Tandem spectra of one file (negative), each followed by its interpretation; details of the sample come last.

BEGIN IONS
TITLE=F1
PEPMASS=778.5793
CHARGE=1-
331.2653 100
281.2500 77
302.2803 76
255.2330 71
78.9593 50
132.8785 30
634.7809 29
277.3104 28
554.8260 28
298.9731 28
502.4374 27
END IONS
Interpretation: Tentative composition C45H81NO7P-. Class: Glycerophospholipids. This scan alone may not settle the call. (p = 0.74). Retention 16.3 min. Collision energy 40.
Fragment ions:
  m/z 331.2653 C22H35O2-
  m/z 281.2500 C18H33O2-
  m/z 255.2330 C16H31O2-
  m/z 78.9593 O3P-

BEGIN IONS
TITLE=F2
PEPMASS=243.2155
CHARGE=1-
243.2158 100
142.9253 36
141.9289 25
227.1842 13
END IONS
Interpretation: Tentative composition C15H29O2-. The selected precursor is its M+2 isotope peak. Retention 16.5 min. Collision energy 40.

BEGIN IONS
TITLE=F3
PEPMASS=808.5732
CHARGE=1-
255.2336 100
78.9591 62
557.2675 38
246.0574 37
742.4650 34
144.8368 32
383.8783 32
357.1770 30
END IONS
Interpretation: Tentatively the lipid PI-Cer 36:0;O2 (C42H84NO11P, [M-H]-). (p = 0.55). Retention 16.4 min. Collision energy 40.
Fragment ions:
  m/z 255.2336 C16H31O2-
  m/z 78.9591 O3P-

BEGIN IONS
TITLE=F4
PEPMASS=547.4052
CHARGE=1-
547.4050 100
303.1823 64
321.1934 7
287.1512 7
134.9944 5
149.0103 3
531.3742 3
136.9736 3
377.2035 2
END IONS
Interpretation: Candidate ion formulas, none certain: C30H59O6S- (score 0.28, explains 48%). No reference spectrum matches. Retention 16.4 min. Collision energy 40.

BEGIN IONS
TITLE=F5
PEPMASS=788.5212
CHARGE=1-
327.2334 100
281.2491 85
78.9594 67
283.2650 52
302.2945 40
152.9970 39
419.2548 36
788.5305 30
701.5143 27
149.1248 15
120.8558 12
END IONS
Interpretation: Likely formula C45H76NO8P ([M-H]-, ion C45H75NO8P-). Class: Glycerophospholipids. (p = 0.72). Retention 16.4 min. Collision energy 40.
Fragment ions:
  m/z 788.5305 precursor
  m/z 327.2334 C22H31O2-
  m/z 283.2650 C18H35O2-
  m/z 281.2491 C18H33O2-
  m/z 152.9970 C3H6O5P-
  m/z 78.9594 O3P-

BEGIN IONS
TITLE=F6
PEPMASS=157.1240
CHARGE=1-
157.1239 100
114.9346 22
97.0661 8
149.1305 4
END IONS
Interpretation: Likely formula C9H18O2 ([M-H]-, ion C9H17O2-). Retention 16.5 min. Collision energy 40.

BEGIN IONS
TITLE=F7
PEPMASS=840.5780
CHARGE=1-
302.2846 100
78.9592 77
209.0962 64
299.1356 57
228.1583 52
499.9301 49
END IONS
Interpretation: Tentative composition C46H83NO10P-. (p = 0.71). Retention 16.4 min. Collision energy 40.
Fragment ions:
  m/z 209.0962 C8H18O4P-
  m/z 78.9592 O3P-

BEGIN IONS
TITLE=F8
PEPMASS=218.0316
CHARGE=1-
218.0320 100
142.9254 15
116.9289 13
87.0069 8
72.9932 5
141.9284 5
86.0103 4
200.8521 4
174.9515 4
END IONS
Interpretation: Reads as inorganic or metal-containing ion. This scan alone may not settle the call. (p = 0.78). Retention 16.3 min. Collision energy 40.

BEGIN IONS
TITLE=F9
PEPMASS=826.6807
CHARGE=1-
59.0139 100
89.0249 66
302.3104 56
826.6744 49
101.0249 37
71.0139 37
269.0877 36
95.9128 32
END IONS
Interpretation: Likely formula C48H93NO9 ([M-H]-, ion C48H92NO9-). (p = 0.72). Retention 16.5 min. Collision energy 40.
Fragment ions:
  m/z 826.6744 precursor
  m/z 269.0877 C9H17O9-
  m/z 101.0249 C4H5O3-
  m/z 89.0249 C3H5O3-
  m/z 71.0139 C3H3O2-
  m/z 59.0139 C2H3O2-

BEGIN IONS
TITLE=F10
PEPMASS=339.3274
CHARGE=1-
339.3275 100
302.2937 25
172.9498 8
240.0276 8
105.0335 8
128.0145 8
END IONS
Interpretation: Tentative composition C22H43O2-. Retention 16.4 min. Collision energy 40.

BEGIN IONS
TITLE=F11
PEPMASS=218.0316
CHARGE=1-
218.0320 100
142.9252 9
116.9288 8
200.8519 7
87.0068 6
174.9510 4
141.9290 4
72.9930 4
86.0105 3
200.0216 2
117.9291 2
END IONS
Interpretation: Reads as inorganic or metal-containing ion. This scan alone may not settle the call. (p = 0.78). Retention 16.5 min. Collision energy 40.

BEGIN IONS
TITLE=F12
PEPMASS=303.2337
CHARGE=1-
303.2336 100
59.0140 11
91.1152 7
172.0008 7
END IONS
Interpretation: Composition C20H31O2-; not identified further. May be an in-source fragment. Retention 16.3 min. Collision energy 40.

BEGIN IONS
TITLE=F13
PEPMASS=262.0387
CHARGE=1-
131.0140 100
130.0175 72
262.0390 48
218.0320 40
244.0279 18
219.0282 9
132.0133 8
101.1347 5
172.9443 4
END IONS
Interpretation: Reads as metal adduct ion. (p = 0.60). Retention 16.3 min. Collision energy 40.

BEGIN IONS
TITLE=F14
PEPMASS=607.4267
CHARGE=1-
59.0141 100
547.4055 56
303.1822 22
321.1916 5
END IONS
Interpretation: Neutral losses: C2H4O2 to 547.4055. No formula scored well. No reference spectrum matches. Retention 16.5 min. Collision energy 40.

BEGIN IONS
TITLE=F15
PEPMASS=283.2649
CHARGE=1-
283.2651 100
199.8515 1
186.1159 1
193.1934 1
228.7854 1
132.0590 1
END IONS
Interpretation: Tentative composition C18H35O2-. May be an in-source fragment. Retention 16.4 min. Collision energy 40.

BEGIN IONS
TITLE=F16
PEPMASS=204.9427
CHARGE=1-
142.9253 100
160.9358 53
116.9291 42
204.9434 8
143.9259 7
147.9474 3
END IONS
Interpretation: Reads as inorganic or metal-containing ion. (p = 0.80) The spectrum may be mixed. Retention 16.5 min. Collision energy 40.

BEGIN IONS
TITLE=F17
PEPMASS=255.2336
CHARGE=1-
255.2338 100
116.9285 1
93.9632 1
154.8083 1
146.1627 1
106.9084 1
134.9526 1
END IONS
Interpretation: Tentative composition C16H31O2-. May be an in-source fragment. Retention 16.4 min. Collision energy 40.

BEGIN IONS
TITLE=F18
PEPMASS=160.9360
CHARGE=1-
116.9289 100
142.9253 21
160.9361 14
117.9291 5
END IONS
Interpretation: Reads as inorganic or metal-containing ion. (p = 0.80). Retention 16.3 min. Collision energy 40.

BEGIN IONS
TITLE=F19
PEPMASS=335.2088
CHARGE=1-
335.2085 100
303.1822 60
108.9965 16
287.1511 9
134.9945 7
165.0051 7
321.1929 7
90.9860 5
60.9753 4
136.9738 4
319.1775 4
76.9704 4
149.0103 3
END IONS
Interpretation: Neutral losses: CH4O to 303.1822. Candidate ion formulas, none certain: C16H31O7- (score 0.86, explains 57%). If right, neutral C16H32O7, [M-H]-. If C16H31O7-: fragments: 321.1929 C15H29O7-, 319.1775 C15H27O7-, 303.1822 C15H27O6-, 287.1511 C14H23O6-, 165.0051 C4H5O7-, 149.0103 C4H5O6-, 136.9738 C2HO7-, 134.9945 C3H3O6-. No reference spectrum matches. Retention 16.4 min. Collision energy 40.

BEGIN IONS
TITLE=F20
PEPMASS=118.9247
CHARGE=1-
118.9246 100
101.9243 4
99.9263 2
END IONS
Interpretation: Reads as inorganic or metal-containing ion. This scan alone may not settle the call. (p = 0.78). Retention 16.4 min. Collision energy 40.

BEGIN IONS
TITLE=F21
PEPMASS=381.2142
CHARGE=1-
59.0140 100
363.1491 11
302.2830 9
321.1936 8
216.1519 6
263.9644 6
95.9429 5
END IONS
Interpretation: Candidate ion formulas, none certain: C17H33O9- (score 0.70, explains 58%). If C17H33O9-: fragment formulas: 321.1936 C15H29O7-, 59.0140 C2H3O2-. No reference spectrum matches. Retention 16.3 min. Collision energy 40.

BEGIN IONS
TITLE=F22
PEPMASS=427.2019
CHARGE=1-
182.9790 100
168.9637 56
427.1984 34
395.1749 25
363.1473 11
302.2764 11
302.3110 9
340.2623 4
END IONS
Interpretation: Neutral losses: CH4O to 395.1749. Candidate ion formulas, none certain: C18H35O9S- (score 0.13, explains 66%). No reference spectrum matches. Retention 16.4 min. Collision energy 40.

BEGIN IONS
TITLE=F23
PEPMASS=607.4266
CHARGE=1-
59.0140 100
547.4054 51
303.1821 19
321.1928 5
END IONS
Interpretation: Neutral losses: C2H4O2 to 547.4054. Candidate ion formulas, none certain: C32H65O6P2- (score 0.49, explains 91%); C32H63O8S- (score 0.13, explains 91%). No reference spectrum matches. Retention 16.3 min. Collision energy 40.

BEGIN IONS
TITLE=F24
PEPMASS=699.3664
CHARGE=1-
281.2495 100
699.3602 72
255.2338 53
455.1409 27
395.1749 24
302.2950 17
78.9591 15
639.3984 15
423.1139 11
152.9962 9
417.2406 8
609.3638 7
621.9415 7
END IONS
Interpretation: Candidate ion formulas, none certain: C39H51ClF3N4O2- (score 0.84, explains 88%); C38H51F3N4O3P- (score 0.16, explains 88%). If right, neutral C39H52ClF3N4O2, [M-H]-. If C39H51ClF3N4O2-: assigned ions: 609.3638 C37H51ClFN2O2-, 455.1409 C27H23ClF3O-, 423.1139 C26H19ClF3-, 417.2406 C29H31F2-, 395.1749 C24H22F3N2-, 281.2495 C18H33O2-, 255.2338 C16H31O2-, 78.9591 CClO2-. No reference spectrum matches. The spectrum may be mixed. Retention 16.4 min. Collision energy 40.

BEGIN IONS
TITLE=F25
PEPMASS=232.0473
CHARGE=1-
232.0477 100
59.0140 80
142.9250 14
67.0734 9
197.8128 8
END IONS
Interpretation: Tentative composition C8H10NO7-. This scan alone may not settle the call. (p = 0.73). Retention 16.5 min. Collision energy 40.
Possible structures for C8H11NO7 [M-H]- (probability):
  2,3-diacetyloxy-4-amino-4-oxobutanoic acid, CC(=O)OC(C(N)=O)C(OC(C)=O)C(=O)O (0.14)
  CC(=O)OC1COC2C(O[N+](=O)[O-])COC12 (0.03)
  other (0.83)
Fragment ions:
  m/z 232.0477 precursor
  m/z 59.0140 C2H3O2-

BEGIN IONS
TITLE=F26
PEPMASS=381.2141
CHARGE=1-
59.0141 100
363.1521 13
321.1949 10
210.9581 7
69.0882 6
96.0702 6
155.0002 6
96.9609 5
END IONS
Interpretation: Candidate ion formulas, none certain: C17H33O9- (score 0.45, explains 34%). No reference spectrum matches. Retention 16.5 min. Collision energy 40.

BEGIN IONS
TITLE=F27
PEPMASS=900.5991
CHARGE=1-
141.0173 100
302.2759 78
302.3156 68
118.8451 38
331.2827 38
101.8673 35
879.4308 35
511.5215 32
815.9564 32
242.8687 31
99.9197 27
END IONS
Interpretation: Tentative composition C48H87NO12P-. Another ion of the same compound would help confirm this. Much of the strong signal is not assigned to this ion. Retention 16.3 min. Collision energy 40.

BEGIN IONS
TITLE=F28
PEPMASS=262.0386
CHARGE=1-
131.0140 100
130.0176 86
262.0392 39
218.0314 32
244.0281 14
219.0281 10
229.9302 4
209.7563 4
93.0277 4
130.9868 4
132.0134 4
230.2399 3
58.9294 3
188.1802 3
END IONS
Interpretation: Reads as metal adduct ion. (p = 0.60). Retention 16.5 min. Collision energy 40.

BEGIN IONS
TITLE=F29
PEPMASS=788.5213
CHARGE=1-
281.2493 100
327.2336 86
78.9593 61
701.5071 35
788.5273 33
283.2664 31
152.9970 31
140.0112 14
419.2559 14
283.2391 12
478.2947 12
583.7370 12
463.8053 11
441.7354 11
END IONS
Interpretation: Likely formula C45H76NO8P ([M-H]-, ion C45H75NO8P-). Class: Glycerophospholipids. (p = 0.72). Retention 16.3 min. Collision energy 40.
Fragment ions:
  m/z 788.5273 precursor
  m/z 701.5071 C45H67NO5-•
  m/z 478.2947 C23H45NO7P-
  m/z 327.2336 C22H31O2-
  m/z 281.2493 C18H33O2-
  m/z 152.9970 C3H6O5P-
  m/z 140.0112 C6H4O4-•
  m/z 78.9593 O3P-

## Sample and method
Species: Mus musculus
Instrument: Thermo Q Exactive HF hybrid Orbitrap
Genotype: wild type
Strain: C57 (wild-type control for Shank3b)
Material: anterior cingulate cortex
Sample: chromatography: Reversed phase; Thermo Hypersil GOLD aQ (100 x 2.1mm,1.9um); sample source: Anterior Cingulate Cortex; treatment: WT
Data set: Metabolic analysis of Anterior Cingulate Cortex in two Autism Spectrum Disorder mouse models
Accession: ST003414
